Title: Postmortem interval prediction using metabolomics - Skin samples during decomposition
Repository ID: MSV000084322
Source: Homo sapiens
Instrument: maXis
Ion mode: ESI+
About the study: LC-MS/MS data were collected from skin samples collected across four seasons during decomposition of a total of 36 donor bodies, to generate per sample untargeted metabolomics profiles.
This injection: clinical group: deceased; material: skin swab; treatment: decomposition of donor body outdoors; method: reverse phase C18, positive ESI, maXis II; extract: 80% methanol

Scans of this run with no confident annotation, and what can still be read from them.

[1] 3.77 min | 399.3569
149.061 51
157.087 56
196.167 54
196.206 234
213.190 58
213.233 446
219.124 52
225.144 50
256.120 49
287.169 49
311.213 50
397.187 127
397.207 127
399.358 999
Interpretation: Tentative formulas, best first: C23H47N2O3+ (50% of fragment height).

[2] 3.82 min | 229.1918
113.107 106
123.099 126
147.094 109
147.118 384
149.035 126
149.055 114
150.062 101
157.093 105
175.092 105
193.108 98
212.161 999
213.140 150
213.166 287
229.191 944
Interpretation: Small ions: 113.107 C6H13N2+.

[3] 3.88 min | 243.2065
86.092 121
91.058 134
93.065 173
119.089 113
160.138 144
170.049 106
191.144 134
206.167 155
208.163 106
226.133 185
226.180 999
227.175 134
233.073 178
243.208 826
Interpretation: Mass differences fit NH3 to 226.180. Tentative formulas, best first: C13H27N2O2+ (31% of fragment height).

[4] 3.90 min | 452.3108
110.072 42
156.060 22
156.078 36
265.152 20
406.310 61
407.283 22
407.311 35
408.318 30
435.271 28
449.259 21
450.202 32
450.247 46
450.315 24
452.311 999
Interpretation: Mass differences fit CH2O2 to 406.310. Best ion formula, uncertain: C24H42N3O5+. This spectrum alone may not be enough to confirm it. Estimated probability 0.58.
Chance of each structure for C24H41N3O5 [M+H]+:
  O=C(O)CCCCCCCCCCCCCCCCC(=O)NC(Cc1cnc[nH]1)C(=O)O (in silico): 6%
  O=C(CCCCCCCC1OC1CCCCCCCCO)NC(Cc1cnc[nH]1)C(=O)O (in silico): 4%
  none of these: 90%

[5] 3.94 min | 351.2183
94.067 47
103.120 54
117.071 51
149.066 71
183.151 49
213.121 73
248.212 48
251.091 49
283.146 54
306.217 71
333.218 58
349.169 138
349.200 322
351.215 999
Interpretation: Best ion formula, uncertain: C20H31O5+. A better scan would help confirm this.

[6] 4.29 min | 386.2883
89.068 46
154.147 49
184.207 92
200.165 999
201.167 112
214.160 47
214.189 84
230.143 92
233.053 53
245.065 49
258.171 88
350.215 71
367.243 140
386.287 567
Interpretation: Best ion formula, uncertain: C21H40NO5+. Estimated probability 0.66.

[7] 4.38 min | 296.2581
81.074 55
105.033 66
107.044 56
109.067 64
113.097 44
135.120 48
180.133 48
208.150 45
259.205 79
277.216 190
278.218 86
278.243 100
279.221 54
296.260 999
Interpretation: Main product ions: 113.097 C7H13O+, 105.033 C7H5O+. Best ion formula, uncertain: C18H34NO2+.

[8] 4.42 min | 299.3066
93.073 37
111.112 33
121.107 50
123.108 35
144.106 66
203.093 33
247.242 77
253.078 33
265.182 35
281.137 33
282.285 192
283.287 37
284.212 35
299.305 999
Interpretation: Best ion formula, uncertain: C18H39N2O+. A better scan would help confirm this.

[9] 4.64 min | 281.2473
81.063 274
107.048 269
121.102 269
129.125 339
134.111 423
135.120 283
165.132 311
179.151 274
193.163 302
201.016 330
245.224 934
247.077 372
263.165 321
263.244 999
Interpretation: Best ion formula, uncertain: C18H33O2+. This spectrum alone may not be enough to confirm it. Some main peaks are unassigned, so the spectrum may be mixed.

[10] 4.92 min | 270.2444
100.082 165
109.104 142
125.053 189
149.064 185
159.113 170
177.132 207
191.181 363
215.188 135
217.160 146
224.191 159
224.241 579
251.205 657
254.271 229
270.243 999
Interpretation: Mass differences fit CH2O2 to 224.241.

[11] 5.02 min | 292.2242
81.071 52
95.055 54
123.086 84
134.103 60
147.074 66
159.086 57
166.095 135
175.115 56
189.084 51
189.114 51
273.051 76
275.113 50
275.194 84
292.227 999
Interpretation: Small ions: 81.071 C6H9+.

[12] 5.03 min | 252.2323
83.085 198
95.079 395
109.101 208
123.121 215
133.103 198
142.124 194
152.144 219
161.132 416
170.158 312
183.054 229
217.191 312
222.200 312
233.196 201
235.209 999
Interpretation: Small ions: 152.144 C10H18N+, 142.124 C8H16NO+, 83.085 C6H11+.

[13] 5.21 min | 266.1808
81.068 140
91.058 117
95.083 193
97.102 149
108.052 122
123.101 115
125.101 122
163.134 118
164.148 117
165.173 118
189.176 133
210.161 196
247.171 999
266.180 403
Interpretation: Not annotated.

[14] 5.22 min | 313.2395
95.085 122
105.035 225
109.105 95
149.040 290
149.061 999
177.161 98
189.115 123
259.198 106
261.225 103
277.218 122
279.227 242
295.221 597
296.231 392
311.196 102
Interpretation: Mass differences fit 2 H2O to 277.218. C18H33O4+; most likely C18H32O4 as [M+H]+. No structure assigned. A better scan would help confirm this. Estimated probability 0.90.

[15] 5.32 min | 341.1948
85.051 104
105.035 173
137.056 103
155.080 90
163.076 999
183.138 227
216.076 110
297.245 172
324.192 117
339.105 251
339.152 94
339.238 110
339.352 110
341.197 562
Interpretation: Best ion formula, uncertain: C18H29O6+. This spectrum alone may not be enough to confirm it. Estimated probability 0.55.
